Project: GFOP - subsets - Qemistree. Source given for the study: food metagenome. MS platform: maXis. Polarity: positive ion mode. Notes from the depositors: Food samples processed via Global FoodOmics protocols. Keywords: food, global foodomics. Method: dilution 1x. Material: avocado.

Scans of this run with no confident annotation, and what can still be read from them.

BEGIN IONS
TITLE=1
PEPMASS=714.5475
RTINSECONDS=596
696.537 7 C40H74NO8+
535.488 7
534.485 18 C34H64NO3+
518.488 6 C34H64NO2+
517.478 9
516.475 24 C34H62NO2+
280.262 14 C18H34NO+
263.255 21
262.252 100 C18H32N+
250.251 11 C17H32N+
END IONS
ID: A weak lead: HexCer 34:2;O3, C40H75NO9, [M+H]+.

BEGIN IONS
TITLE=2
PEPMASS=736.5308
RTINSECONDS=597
736.531 100 C42H75NO7P+ precursor
734.567 1
733.522 1
482.303 1 C26H45NO5P+
277.178 1 C17H25O3+
184.071 1 C5H15NO4P+
END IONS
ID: Tentative composition C42H75NO7P+. This scan alone may not settle the call.

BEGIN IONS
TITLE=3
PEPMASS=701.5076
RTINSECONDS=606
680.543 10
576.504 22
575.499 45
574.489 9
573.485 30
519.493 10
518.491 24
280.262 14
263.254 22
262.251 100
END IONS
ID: Tentative composition C39H74O8P+. Some main peaks are unassigned, so the spectrum may be mixed.

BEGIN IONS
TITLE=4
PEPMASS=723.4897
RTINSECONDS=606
723.492 59 C39H73NaO8P+ precursor
721.539 57
721.483 41
720.531 95
598.487 22
597.481 54
595.470 36
575.501 29
551.499 46
148.996 100 C2H7NaO4P+
END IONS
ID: [M+Na]+ of C39H73O8P; a weak lead is CCCCCC=CCC=CCCCCCCCC(=O)OCC(COP(=O)(O)OCC)OC(=O)CCCCCCCCCCCCCCC or something close to it. Class: Glycerophospholipids.
Possible structures for C39H73O8P [M+Na]+ (probability): 1-palmitoyl-2-linoleoyl-glycero-3-phosphoethanol, CCCCCC=CCC=CCCCCCCCC(=O)OC(COC(=O)CCCCCCCCCCCCCCC)COP(=O)(O)OCC 29% | CCCCCC=CCC=CCCCCCCCC(=O)OCC(COP(=O)(O)OCC)OC(=O)CCCCCCCCCCCCCCC 12% | CCCCCC=CCC=CCCCCCCCC(=O)OC(COC(=O)C(C)CCCCCCCCCCCCC)COP(=O)(O)OCC 7% | CCCCCC=CCC=CCCCCCCCCCC(=O)OC(COC(=O)CCCCCCCCCCCCC)COP(=O)(O)OCC 4% | other 48%

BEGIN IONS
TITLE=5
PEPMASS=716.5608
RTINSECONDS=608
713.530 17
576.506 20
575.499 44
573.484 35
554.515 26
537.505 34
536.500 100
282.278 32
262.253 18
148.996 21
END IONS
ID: Neutral losses: C6H10O5 to 554.515, C6H12O6 to 536.500. Formula candidates: C40H79NO7P+, score 0.42.

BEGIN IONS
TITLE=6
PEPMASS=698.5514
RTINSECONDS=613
576.504 26
575.500 100 C37H67O4+
574.490 18
573.486 68 C37H65O4+
572.468 16
571.467 36 C37H63O4+
419.238 15
363.211 26
262.251 59 C18H32N+
183.040 22
END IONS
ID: Likely formula C40H75NO8 ([M+H]+, ion C40H76NO8+). Class: Sphingolipids.

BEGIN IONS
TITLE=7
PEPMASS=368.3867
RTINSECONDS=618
368.387 100 C24H50NO+ precursor
256.262 18 C16H34NO+
200.209 2
172.171 3 C10H22NO+
144.138 2 C8H18NO+
END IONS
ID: [M+H]+ of C24H49NO; a weak lead is N-octylhexadecanamide, CCCCCCCCCCCCCCCC(=O)NCCCCCCCC or something close to it. Class: Fatty Acyls.
Possible structures for C24H49NO [M+H]+ (probability): N-octylhexadecanamide, CCCCCCCCCCCCCCCC(=O)NCCCCCCCC 56% | 14-methyl-N-octylpentadecanamide, CCCCCCCCNC(=O)CCCCCCCCCCCCC(C)C 12% | other 32%

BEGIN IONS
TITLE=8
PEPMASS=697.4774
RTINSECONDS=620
576.508 12
575.501 57
574.488 17
573.485 56
572.474 41
571.470 100
335.257 11 C21H35O3+
313.271 10 C19H37O3+
261.220 14 C18H29O+
183.041 18 C5H12O5P+
END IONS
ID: [M+H]+ of C39H69O8P; a weak lead is CCC=CCC=CCC=CCCCCCCCC(=O)OC(COC(=O)CCCCCCCC=CCCCCCC)COP(=O)(O)OCC or something close to it. Class: Glycerophospholipids.
Possible structures for C39H69O8P [M+H]+ (probability): CCC=CCC=CCC=CCCCCCCCC(=O)OC(COC(=O)CCCCCCCC=CCCCCCC)COP(=O)(O)OCC 23% | CCC=CCC=CCC=CCCCCCCCCCC(=O)OC(COC(=O)CCCCCCCC=CCCCC)COP(=O)(O)OCC 6% | CCC=CCC=CCC=CCCCCCCCC(=O)OCC(COP(=O)(O)OCC)OC(=O)CCCCCCCC=CCCCCCC (in silico) 4% | other 67%
